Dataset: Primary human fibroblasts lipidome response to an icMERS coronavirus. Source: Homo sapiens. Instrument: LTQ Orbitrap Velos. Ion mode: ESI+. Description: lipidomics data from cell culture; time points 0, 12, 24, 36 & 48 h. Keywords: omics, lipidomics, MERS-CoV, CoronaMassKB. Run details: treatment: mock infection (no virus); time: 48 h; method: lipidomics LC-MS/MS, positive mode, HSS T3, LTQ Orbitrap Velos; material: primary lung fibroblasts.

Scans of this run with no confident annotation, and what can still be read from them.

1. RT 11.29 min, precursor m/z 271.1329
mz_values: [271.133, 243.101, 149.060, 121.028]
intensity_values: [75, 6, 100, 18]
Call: [M+H]+ of C17H18O3, probably bis(4-ethoxyphenyl)methanone, CCOc1ccc(C(=O)c2ccc(OCC)cc2)cc1. Likely class: Benzene and substituted derivatives.
Peaks:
- m/z 121.028 C7H5O2+ (loss of C10H14O)
- m/z 149.060 C9H9O2+ (piece *C(=O)c1ccc(OCC)cc1)
- m/z 243.101 C15H15O3+ (loss of C2H4)
- m/z 271.133 C17H19O3+ (precursor)
Possible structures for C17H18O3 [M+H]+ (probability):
- bis(4-ethoxyphenyl)methanone, CCOc1ccc(C(=O)c2ccc(OCC)cc2)cc1 0.75
- bis(3-ethyl-4-hydroxyphenyl)methanone, CCc1cc(C(=O)c2ccc(O)c(CC)c2)ccc1O 0.03
- not listed 0.22

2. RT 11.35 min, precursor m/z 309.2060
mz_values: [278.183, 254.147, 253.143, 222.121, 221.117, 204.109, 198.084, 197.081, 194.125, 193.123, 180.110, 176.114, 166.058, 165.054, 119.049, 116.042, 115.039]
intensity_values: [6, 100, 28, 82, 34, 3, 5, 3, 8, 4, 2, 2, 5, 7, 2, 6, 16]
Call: The ion is C18H29O4+. A better scan would help confirm this. Some main peaks are unassigned, so the spectrum may be mixed.

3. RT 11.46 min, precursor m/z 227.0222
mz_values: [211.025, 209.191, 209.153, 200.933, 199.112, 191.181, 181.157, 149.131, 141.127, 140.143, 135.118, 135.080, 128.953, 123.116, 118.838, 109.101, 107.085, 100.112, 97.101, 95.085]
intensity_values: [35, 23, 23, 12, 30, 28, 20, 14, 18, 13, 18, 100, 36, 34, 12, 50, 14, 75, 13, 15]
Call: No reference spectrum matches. Formula: undetermined.

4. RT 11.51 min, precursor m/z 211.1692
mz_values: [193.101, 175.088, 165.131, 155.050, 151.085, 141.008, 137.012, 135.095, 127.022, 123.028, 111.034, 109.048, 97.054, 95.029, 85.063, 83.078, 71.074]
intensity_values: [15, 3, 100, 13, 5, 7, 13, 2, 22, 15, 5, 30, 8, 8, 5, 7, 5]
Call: The ion is C13H23O2+. A better scan would help confirm this. Some main peaks are unassigned, so the spectrum may be mixed.

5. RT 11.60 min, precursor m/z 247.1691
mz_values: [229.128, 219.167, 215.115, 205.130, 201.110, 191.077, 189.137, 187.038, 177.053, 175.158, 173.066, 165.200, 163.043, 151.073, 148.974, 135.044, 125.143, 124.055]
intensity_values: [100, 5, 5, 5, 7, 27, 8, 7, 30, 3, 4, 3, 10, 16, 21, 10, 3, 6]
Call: The ion is C16H23O2+. A better scan would help confirm this. Some main peaks are unassigned, so the spectrum may be mixed.

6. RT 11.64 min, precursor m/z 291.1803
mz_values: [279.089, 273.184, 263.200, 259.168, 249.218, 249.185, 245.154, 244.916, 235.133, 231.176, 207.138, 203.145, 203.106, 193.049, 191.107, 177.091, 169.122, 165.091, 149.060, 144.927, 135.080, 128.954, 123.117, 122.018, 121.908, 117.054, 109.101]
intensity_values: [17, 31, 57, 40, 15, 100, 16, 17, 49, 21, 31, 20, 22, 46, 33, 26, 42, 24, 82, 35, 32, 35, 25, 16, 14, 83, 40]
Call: Tentative composition C14H27O6+. This ion alone may not settle the call.

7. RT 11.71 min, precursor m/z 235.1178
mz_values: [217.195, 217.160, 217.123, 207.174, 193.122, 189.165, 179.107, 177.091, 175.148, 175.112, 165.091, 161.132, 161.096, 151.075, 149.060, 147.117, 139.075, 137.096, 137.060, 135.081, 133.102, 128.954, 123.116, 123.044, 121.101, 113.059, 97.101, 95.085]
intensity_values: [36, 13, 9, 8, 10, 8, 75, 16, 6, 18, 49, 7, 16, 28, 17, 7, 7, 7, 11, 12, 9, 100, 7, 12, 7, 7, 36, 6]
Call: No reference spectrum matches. Formula: undetermined. Small ions: 97.101 C7H13+, 95.085 C7H11+.

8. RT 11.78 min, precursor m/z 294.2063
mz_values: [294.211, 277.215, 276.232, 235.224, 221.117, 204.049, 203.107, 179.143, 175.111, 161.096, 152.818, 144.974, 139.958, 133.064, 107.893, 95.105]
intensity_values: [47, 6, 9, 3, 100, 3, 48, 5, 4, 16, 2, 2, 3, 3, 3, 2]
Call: C17H28NO3+; most likely C17H24O3 as [M+NH4]+. No structure assigned. Likely class: Benzene and substituted derivatives.
Peaks:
- m/z 161.096 C11H13O+ (loss of C6H15NO2)
- m/z 175.111 C12H15O+ (loss of C5H13NO2)
- m/z 179.143 C12H19O+ (loss of C5H9NO2)
- m/z 221.117 C13H17O3+ (loss of C4H11N)

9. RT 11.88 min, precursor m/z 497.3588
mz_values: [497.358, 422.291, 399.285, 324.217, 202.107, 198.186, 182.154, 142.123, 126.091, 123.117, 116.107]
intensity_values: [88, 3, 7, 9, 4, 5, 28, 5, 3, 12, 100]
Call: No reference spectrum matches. Ranked ion formulas (unconfirmed): C27H49N2O6+ (97% of fragment height). If C27H49N2O6+: main product ions: 399.285 C21H39N2O5+, 324.217 C18H30NO4+, 198.186 C12H24NO+, 182.154 C11H20NO+, 142.123 C8H16NO+, 123.117 C9H15+, 116.107 C6H14NO+.

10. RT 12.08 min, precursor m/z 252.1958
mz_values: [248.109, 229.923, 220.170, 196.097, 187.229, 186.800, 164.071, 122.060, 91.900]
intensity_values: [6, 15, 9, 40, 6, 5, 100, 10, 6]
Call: Tentative composition C15H26NO2+. A better scan would help confirm this.

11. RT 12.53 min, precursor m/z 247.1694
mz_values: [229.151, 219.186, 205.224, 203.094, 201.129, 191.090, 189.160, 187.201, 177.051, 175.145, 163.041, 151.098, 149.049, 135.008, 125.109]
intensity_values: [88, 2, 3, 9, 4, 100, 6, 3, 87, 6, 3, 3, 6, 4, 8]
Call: The ion is C16H23O2+. A better scan would help confirm this. Some main peaks are unassigned, so the spectrum may be mixed.

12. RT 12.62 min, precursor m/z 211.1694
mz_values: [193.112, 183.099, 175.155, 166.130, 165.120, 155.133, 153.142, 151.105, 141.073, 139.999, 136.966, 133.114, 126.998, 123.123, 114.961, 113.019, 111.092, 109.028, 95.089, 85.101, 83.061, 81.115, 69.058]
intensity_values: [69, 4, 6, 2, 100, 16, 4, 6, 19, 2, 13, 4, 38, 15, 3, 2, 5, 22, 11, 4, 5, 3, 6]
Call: The ion is C13H23O2+. A better scan would help confirm this. Some main peaks are unassigned, so the spectrum may be mixed.

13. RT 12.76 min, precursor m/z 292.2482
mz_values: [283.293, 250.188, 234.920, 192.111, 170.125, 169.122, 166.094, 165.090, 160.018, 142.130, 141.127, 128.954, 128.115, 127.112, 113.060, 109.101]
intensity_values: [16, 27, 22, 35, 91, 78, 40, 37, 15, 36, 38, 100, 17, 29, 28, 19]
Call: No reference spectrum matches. Formula: undetermined.

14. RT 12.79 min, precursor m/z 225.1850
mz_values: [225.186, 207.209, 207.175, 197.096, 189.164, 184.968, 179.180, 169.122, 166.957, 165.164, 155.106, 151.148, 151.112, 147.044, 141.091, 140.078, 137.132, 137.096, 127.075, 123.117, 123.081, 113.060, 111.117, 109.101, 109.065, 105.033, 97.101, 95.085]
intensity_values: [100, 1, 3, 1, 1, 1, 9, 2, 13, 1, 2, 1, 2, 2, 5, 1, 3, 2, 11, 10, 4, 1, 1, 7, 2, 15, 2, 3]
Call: C14H25O2+; most likely C14H24O2 as [M+H]+. No structure assigned.
Peaks:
- m/z 95.085 C7H11+ (loss of C7H14O2)
- m/z 97.101 C7H13+ (loss of C7H12O2)
- m/z 109.065 C7H9O+ (loss of C7H16O)
- m/z 109.101 C8H13+ (loss of C6H12O2)
- m/z 111.117 C8H15+ (loss of C6H10O2)
- m/z 113.060 C6H9O2+ (loss of C8H16)
- m/z 123.081 C8H11O+ (loss of C6H14O)
- m/z 123.117 C9H15+ (loss of C5H10O2)
- m/z 127.075 C7H11O2+ (loss of C7H14)
- m/z 137.096 C9H13O+ (loss of C5H12O)
- m/z 137.132 C10H17+ (loss of C4H8O2)
- m/z 141.091 C8H13O2+ (loss of C6H12)
- m/z 151.112 C10H15O+ (loss of C4H10O)
- m/z 151.148 C11H19+ (loss of C3H6O2)
- m/z 155.106 C9H15O2+ (loss of C5H10)
- m/z 169.122 C10H17O2+ (loss of C4H8)
- m/z 179.180 C13H23+ (loss of CH2O2)
- m/z 189.164 C14H21+ (loss of 2 H2O)
- m/z 207.175 C14H23O+ (loss of H2O)
- m/z 225.186 C14H25O2+ (precursor)

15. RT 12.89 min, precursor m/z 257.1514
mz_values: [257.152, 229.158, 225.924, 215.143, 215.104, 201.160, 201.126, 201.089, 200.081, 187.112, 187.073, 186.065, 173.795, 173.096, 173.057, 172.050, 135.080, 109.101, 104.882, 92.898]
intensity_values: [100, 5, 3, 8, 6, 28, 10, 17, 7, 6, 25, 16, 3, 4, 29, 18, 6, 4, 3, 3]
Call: C15H22NaO2+; most likely C15H22O2 as [M+Na]+. No structure assigned. This ion alone may not settle the call.
Peaks:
- m/z 109.101 C8H13+ (loss of C7H9NaO2)
- m/z 135.080 C9H11O+ (loss of C6H11NaO)
- m/z 172.050 C9H9NaO2+•
- m/z 173.057 C9H10NaO2+ (loss of C6H12)
- m/z 173.096 C12H13O+ (loss of C3H9NaO)
- m/z 186.065 C10H11NaO2+•
- m/z 187.073 C10H12NaO2+ (loss of C5H10)
- m/z 187.112 C13H15O+ (loss of C2H7NaO)
- m/z 200.081 C11H13NaO2+•
- m/z 201.089 C11H14NaO2+ (loss of C4H8)
- m/z 201.126 C14H17O+ (loss of CH5NaO)
- m/z 215.104 C12H16NaO2+ (loss of C3H6)
- m/z 215.143 C15H19O+ (loss of H3NaO)
- m/z 257.152 C15H22NaO2+ (precursor)
